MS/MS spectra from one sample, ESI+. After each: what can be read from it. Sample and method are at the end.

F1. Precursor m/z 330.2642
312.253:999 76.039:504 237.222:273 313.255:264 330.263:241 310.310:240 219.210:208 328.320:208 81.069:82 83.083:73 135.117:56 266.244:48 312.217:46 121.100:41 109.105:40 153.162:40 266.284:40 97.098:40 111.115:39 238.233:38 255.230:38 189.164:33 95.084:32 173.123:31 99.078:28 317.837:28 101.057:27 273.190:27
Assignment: The ion is C18H36NO4+. A better scan would help confirm this. tR 5.0 min.

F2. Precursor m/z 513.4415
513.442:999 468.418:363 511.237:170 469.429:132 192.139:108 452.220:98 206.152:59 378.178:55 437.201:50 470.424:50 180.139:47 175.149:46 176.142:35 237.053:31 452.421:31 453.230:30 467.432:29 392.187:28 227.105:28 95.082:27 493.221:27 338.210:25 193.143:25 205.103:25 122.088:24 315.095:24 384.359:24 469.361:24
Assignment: Mass differences fit CH3NO to 468.418. tR 5.0 min.

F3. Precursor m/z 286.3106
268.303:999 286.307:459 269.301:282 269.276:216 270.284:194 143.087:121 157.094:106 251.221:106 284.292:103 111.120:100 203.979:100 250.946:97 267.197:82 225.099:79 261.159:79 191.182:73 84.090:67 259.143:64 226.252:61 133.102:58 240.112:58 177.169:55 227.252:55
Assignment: The ion is C18H40NO+. tR 5.0 min.

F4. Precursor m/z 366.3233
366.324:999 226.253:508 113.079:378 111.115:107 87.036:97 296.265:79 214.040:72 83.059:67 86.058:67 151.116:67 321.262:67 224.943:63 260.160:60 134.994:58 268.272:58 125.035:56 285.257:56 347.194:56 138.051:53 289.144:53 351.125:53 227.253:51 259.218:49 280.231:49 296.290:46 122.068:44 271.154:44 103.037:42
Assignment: Fragments with one fitting formula: 111.115 C8H15+, 83.059 C4H7N2+. tR 4.8 min.

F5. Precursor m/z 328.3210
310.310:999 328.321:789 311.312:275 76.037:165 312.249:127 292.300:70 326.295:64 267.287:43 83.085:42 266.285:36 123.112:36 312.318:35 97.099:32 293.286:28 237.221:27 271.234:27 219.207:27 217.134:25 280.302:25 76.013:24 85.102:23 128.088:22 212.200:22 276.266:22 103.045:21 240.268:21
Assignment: C20H42NO2+; most likely C20H41NO2 as [M+H]+. No structure assigned. tR 4.9 min.
Ranked candidates for C20H41NO2 [M+H]+: 0.10 N,N-Dimethylsphingosine, CCCCCCCCCCCCCC=CC(O)C(CO)N(C)C; 0.90 none of these
Peaks: 83.085 C6H11+; 310.310 C20H40NO+ (H2O lost); 328.321 C20H42NO2+ precursor

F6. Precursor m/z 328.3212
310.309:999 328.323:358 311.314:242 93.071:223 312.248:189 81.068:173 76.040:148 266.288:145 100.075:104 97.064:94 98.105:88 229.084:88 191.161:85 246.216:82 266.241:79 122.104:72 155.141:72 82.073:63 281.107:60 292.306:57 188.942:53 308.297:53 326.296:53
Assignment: Ion formula probably C20H42NO2+. tR 4.9 min.

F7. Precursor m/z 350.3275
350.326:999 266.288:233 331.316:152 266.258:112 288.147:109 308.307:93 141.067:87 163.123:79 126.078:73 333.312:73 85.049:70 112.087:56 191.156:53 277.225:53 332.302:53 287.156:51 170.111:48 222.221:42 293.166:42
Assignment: C20H40N5+; most likely C20H39N5 as [M+H]+. No structure assigned. tR 5.0 min.

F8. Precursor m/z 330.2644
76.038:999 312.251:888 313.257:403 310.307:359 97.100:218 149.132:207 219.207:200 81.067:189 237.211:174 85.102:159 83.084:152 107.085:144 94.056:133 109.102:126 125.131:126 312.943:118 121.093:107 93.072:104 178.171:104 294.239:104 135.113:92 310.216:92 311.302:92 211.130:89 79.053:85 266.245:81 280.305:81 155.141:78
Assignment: Tentatively 3-hydroxyhexadecanoyl glycine, CCCCCCCCCCCCCC(O)CC(=O)NCC(=O)O or a related isomer (C18H35NO4, [M+H]+). tR 5.0 min.
Ranked candidates for C18H35NO4 [M+H]+: 0.16 3-hydroxyhexadecanoyl glycine, CCCCCCCCCCCCCC(O)CC(=O)NCC(=O)O; 0.84 none of these
Peaks: 76.038 C2H6NO2+; 79.053 C6H7+; 97.100 C7H13+; 107.085 C8H11+; 125.131 C9H17+; 149.132 C11H17+; 155.141 C10H19O+; 266.245 C17H32NO+ (CH2O2 + H2O lost); 312.251 C18H34NO3+ (H2O lost)

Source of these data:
Organism or sample type: Homo sapiens
Acquired on: maXis
Extract: methanol-water (1:1)
Method: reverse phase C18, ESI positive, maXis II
Clinical group: healthy
Material: feces
Dataset: twin study
